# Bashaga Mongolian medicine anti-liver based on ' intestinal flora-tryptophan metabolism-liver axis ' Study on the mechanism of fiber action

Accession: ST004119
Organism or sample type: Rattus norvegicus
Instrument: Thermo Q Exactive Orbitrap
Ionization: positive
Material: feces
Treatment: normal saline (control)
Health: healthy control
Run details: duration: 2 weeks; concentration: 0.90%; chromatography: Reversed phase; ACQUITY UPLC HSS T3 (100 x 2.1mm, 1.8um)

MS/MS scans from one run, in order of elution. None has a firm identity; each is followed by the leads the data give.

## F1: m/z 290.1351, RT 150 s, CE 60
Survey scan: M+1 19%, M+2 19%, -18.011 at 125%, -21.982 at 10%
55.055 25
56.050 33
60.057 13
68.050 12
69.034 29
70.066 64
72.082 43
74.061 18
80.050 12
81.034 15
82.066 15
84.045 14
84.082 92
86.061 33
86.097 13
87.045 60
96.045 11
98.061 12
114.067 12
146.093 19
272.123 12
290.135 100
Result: Composition C11H20N3O6+; not identified further. A better scan would help confirm this.
Annotated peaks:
55.055 = C4H7+
56.050 = C3H6N+
68.050 = C4H6N+
69.034 = C4H5O+
70.066 = C4H8N+
72.082 = C4H10N+
74.061 = C3H8NO+
80.050 = C5H6N+
81.034 = C5H5O+
82.066 = C5H8N+
84.045 = C4H6NO+
84.082 = C5H10N+
86.061 = C4H8NO+
86.097 = C5H12N+
87.045 = C4H7O2+
96.045 = C5H6NO+
98.061 = C5H8NO+
114.067 = C4H8N3O+
146.093 = C5H12N3O2+
290.135 = precursor

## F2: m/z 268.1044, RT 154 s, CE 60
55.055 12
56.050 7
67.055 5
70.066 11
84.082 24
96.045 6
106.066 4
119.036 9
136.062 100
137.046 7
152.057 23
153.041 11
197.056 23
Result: Likely Adenosine, Nc1ncnc2c1ncn2C1OC(CO)C(O)C1O (C10H13N5O4, [M+H]+). The spectrum may be mixed.
Annotated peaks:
55.055 = C4H7+
56.050 = C3H6N+
67.055 = C5H7+
70.066 = C4H8N+
84.082 = C5H10N+
96.045 = C5H6NO+
106.066 = C7H8N+
119.036 = C5H3N4+
136.062 = C5H6N5+ protonated adenine
137.046 = C5H5N4O+
152.057 = C5H6N5O+
153.041 = C5H5N4O2+
197.056 = C8H9N2O4+ (loss of C2H5N3)
Ranked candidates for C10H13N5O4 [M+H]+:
Adenosine, Nc1ncnc2c1ncn2C1OC(CO)C(O)C1O: 0.81
other: 0.19

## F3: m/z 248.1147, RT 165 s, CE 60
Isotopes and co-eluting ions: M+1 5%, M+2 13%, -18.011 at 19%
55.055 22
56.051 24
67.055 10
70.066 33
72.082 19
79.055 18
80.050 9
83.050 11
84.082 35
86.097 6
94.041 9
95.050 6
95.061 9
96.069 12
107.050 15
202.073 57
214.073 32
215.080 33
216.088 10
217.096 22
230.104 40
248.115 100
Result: Mass differences fit H2O to 230.104, C2H6O to 202.073, C6H8O6 to 72.082. By mass alone: 95.061 C5H7N2+, 95.050 C6H7O+, 94.041 C4H4N3+, 86.097 C5H12N+, 84.082 C5H10N+, 83.050 C5H7O+, 80.050 C5H6N+, 79.055 C6H7+, 72.082 C4H10N+, 70.066 C4H8N+, 67.055 C5H7+. Often a marker: 84.082 (lysine or pipecolate immonium), 70.066 (proline immonium); isomers are possible.

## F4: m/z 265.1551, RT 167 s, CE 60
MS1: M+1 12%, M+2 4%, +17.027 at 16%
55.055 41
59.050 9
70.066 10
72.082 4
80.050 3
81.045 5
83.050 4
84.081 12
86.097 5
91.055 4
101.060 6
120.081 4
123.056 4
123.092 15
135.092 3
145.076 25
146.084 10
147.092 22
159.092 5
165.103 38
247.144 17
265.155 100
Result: Tentatively Valylphenylalanine, CC(C)C(N)C(=O)NC(Cc1ccccc1)C(=O)O or a related isomer (C14H20N2O3, [M+H]+). A better scan would help confirm this.
Annotated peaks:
55.055 = C4H7+
59.050 = C3H7O+
70.066 = C4H8N+
72.082 = C4H10N+
80.050 = C5H6N+
81.045 = C4H5N2+
83.050 = C5H7O+
84.081 = C5H10N+
86.097 = C5H12N+
91.055 = C7H7+
101.060 = C5H9O2+
120.081 = C8H10N+
123.056 = C6H7N2O+
123.092 = C7H11N2+
135.092 = C8H11N2+
145.076 = C9H9N2+
146.084 = C9H10N2+•
147.092 = C9H11N2+
159.092 = C10H11N2+
165.103 = C9H13N2O+
265.155 = precursor
Ranked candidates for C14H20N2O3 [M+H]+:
Valylphenylalanine, CC(C)C(N)C(=O)NC(Cc1ccccc1)C(=O)O: 0.68
other: 0.32

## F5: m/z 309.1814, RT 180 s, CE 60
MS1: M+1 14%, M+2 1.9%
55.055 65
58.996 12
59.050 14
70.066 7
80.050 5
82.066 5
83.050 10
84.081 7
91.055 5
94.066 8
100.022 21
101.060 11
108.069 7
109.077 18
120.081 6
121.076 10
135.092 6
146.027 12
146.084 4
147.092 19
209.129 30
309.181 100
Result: Tentative composition C16H25N2O4+. This spectrum alone may not be enough to confirm it.
Annotated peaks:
55.055 = C4H7+
59.050 = C3H7O+
70.066 = C4H8N+
80.050 = C5H6N+
82.066 = C5H8N+
83.050 = C5H7O+
84.081 = C5H10N+
91.055 = C7H7+
94.066 = C6H8N+
101.060 = C5H9O2+
108.069 = C6H8N2+•
109.077 = C6H9N2+
120.081 = C8H10N+
121.076 = C7H9N2+
135.092 = C8H11N2+
147.092 = C9H11N2+
309.181 = precursor
Ranked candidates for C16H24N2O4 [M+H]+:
CC(=O)NC(C(=O)NC(CO)Cc1ccc(O)cc1)C(C)C (in silico): 0.12
other: 0.88

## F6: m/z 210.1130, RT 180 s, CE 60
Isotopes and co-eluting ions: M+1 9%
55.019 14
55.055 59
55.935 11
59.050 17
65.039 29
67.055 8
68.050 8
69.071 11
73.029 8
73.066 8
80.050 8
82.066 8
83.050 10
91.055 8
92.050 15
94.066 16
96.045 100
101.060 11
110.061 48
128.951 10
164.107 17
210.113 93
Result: Tentative composition C11H16NO3+.
Annotated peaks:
55.019 = C3H3O+
55.055 = C4H7+
59.050 = C3H7O+
65.039 = C5H5+
67.055 = C5H7+
68.050 = C4H6N+
69.071 = C5H9+
73.029 = C3H5O2+
73.066 = C4H9O+
80.050 = C5H6N+
82.066 = C5H8N+
83.050 = C5H7O+
91.055 = C7H7+
92.050 = C6H6N+
94.066 = C6H8N+
96.045 = C5H6NO+
101.060 = C5H9O2+
110.061 = C6H8NO+
164.107 = C10H14NO+ (loss of CH2O2)
210.113 = precursor

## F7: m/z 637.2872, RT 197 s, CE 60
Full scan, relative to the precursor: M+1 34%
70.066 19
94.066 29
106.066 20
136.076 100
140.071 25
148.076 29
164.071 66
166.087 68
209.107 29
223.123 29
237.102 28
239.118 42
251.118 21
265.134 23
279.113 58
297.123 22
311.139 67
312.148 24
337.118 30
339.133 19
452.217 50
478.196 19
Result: Ion C33H41N4O9+, likely [M+H]+ of C33H40N4O9; structure open.
Annotated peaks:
70.066 = C4H8N+
94.066 = C6H8N+
106.066 = C7H8N+
136.076 = C8H10NO+
140.071 = C7H10NO2+
148.076 = C9H10NO+
164.071 = C9H10NO2+
166.087 = C9H12NO2+
209.107 = C14H13N2+
239.118 = C15H15N2O+
251.118 = C16H15N2O+
279.113 = C17H15N2O2+
297.123 = C14H19NO6+•
311.139 = C15H21NO6+•
312.148 = C18H20N2O3+•
337.118 = C16H19NO7+•
339.133 = C16H21NO7+•
452.217 = C22H32N2O8+•
478.196 = C23H30N2O9+•
Ranked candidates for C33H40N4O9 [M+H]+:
CC1=C(CCC(=O)O)C(=Cc2[nH]c(CC3NC(=O)C(C(O)CO)=C3C)c(C)c2CCC(=O)O)N=C1C=C1NC(=O)C(C)=C1CCO (in silico): 0.06
Cc1c(C=O)[nH]c(Cc2[nH]c3c(c2C)C(=O)C(C(=O)O)C3c2[nH]c(CC3NC(=O)C(CO)C3C)c(C)c2CCC(=O)O)c1CCO (in silico): 0.05
other: 0.89

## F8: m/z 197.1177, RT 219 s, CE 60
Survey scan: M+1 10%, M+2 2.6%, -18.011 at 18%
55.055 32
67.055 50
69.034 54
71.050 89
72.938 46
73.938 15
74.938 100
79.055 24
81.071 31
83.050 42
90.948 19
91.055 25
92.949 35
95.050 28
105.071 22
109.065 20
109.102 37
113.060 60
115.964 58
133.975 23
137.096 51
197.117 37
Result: Tentative composition C11H17O3+.
Annotated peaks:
55.055 = C4H7+
67.055 = C5H7+
69.034 = C4H5O+
71.050 = C4H7O+
79.055 = C6H7+
81.071 = C6H9+
83.050 = C5H7O+
91.055 = C7H7+
95.050 = C6H7O+
105.071 = C8H9+ (loss of C3H8O3)
109.065 = C7H9O+ (loss of C4H8O2)
109.102 = C8H13+ (loss of C3H4O3)
113.060 = C6H9O2+ (loss of C5H8O)
137.096 = C9H13O+ (loss of C2H4O2)
197.117 = precursor

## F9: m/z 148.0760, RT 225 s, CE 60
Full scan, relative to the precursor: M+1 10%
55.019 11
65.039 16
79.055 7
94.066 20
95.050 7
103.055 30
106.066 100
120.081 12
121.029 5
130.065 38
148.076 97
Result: Likely O=C1CCc2ccccc2N1 (C9H9NO, [M+H]+). Class: Quinolines and derivatives.
Annotated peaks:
55.019 = C3H3O+ (loss of C6H7N)
65.039 = C5H5+ (loss of C4H5NO)
79.055 = C6H7+ (loss of C3H3NO)
94.066 = C6H8N+ (loss of C3H2O)
95.050 = C6H7O+ (loss of C3H3N)
103.055 = C8H7+ (loss of CH3NO)
106.066 = C7H8N+ (loss of C2H2O)
120.081 = C8H10N+ (loss of CO)
130.065 = C9H8N+ (loss of H2O)
148.076 = precursor
Ranked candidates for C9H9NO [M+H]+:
O=C1CCc2ccccc2N1: 0.83
other: 0.17

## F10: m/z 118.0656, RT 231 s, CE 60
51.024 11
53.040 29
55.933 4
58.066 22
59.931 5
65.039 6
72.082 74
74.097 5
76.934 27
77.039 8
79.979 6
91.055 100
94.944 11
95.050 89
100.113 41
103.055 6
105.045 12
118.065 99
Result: Composition C8H8N+; not identified further. May be an in-source fragment. The spectrum may be mixed.

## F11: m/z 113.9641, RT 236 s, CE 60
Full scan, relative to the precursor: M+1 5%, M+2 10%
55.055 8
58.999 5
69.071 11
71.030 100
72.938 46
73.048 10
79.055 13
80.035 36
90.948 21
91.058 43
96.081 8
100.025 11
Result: No annotation.

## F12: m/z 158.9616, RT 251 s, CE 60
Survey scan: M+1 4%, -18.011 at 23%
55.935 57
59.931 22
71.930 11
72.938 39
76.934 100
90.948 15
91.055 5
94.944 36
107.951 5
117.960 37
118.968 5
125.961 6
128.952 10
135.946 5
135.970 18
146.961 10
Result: Likely inorganic or metal-containing ion.

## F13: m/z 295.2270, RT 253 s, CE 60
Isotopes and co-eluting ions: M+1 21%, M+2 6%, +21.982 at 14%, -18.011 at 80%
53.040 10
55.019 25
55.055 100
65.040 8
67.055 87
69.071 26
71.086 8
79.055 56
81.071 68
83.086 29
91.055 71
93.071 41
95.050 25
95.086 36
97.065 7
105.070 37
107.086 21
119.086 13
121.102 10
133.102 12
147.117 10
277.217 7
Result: Ion C18H31O3+, likely [M+H]+ of C18H30O3; structure open.
Annotated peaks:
53.040 = C4H5+
55.019 = C3H3O+
55.055 = C4H7+
65.040 = C5H5+
67.055 = C5H7+
69.071 = C5H9+
71.086 = C5H11+
79.055 = C6H7+
81.071 = C6H9+
83.086 = C6H11+
91.055 = C7H7+
93.071 = C7H9+
95.050 = C6H7O+
95.086 = C7H11+
97.065 = C6H9O+
105.070 = C8H9+
107.086 = C8H11+
119.086 = C9H11+
121.102 = C9H13+
133.102 = C10H13+
147.117 = C11H15+

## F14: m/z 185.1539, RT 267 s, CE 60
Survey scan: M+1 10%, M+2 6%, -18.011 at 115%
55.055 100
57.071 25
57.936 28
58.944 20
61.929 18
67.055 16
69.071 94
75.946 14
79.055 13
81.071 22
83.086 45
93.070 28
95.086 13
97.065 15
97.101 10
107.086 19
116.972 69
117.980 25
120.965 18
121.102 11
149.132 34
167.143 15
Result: Ion C11H21O2+, likely [M+H]+ of C11H20O2; structure open.
Annotated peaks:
55.055 = C4H7+
57.071 = C4H9+
67.055 = C5H7+
69.071 = C5H9+
79.055 = C6H7+
81.071 = C6H9+
83.086 = C6H11+
93.070 = C7H9+ (loss of C4H12O2)
95.086 = C7H11+ (loss of C4H10O2)
97.065 = C6H9O+ (loss of C5H12O)
97.101 = C7H13+ (loss of C4H8O2)
107.086 = C8H11+ (loss of C3H10O2)
121.102 = C9H13+ (loss of C2H8O2)
149.132 = C11H17+ (loss of 2 H2O)
167.143 = C11H19O+ (loss of H2O)

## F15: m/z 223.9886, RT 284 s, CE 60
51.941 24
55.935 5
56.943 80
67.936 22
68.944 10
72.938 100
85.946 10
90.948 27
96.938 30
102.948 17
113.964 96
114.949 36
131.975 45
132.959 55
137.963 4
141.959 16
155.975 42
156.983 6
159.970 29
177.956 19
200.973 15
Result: Likely inorganic or metal-containing ion.

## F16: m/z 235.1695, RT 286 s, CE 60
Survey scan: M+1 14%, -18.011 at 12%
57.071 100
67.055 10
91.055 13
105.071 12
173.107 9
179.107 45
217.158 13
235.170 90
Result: Tentatively 3,5-Ditert-butyl-4-hydroxybenzaldehyde, CC(C)(C)c1cc(C=O)cc(C(C)(C)C)c1O or a related isomer (C15H22O2, [M+H]+).
Annotated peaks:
57.071 = C4H9+
67.055 = C5H7+
91.055 = C7H7+
105.071 = C8H9+
179.107 = C11H15O2+ (loss of C4H8)
235.170 = precursor
Ranked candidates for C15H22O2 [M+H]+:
3,5-Ditert-butyl-4-hydroxybenzaldehyde, CC(C)(C)c1cc(C=O)cc(C(C)(C)C)c1O: 0.42
3,5-Di-tert-butylsalicylaldehyde, CC(C)(C)c1cc(C=O)c(O)c(C(C)(C)C)c1: 0.06
other: 0.52

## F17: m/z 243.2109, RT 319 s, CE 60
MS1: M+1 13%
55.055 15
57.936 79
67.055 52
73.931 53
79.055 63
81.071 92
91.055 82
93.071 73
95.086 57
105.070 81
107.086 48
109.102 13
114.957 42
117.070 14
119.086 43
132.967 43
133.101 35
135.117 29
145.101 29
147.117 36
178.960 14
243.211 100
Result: Formula candidates: C18H27+ (score 0.86, explains 71%). If C18H27+: fragment formulas: 147.117 C11H15+, 145.101 C11H13+, 135.117 C10H15+, 133.101 C10H13+, 119.086 C9H11+, 117.070 C9H9+, 109.102 C8H13+, 107.086 C8H11+, 105.070 C8H9+, 95.086 C7H11+, 93.071 C7H9+, 91.055 C7H7+, 81.071 C6H9+, 79.055 C6H7+, 67.055 C5H7+, 55.055 C4H7+.

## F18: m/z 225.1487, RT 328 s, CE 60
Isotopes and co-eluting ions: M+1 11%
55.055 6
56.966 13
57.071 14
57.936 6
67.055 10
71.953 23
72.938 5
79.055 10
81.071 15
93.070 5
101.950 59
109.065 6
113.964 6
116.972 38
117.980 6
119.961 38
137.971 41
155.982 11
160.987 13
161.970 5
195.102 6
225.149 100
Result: Tentative composition C13H21O3+. Much of the strong signal is not assigned to this ion.

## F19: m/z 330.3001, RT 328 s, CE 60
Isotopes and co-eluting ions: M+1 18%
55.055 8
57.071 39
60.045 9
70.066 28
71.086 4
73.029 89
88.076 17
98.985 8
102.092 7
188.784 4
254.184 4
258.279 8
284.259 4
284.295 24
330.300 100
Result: By mass alone: 102.092 C5H12NO+, 88.076 C4H10NO+, 73.029 C3H5O2+, 70.066 C4H8N+, 60.045 C2H6NO+. Often a marker: 70.066 (proline immonium); isomers are possible.

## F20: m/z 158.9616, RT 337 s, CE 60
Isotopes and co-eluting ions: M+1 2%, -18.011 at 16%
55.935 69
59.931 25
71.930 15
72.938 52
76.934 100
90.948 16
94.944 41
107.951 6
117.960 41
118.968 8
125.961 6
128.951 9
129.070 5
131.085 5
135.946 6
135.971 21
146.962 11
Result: Likely inorganic or metal-containing ion.

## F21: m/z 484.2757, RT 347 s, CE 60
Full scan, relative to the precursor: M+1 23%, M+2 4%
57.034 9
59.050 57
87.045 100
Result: By mass alone: 87.045 C4H7O2+, 57.034 C3H5O+.

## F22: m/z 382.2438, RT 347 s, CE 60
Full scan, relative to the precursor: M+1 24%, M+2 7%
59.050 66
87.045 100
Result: Composition C17H36NO8+; not identified further. A better scan would help confirm this.
Annotated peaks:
59.050 = C3H7O+
87.045 = C4H7O2+
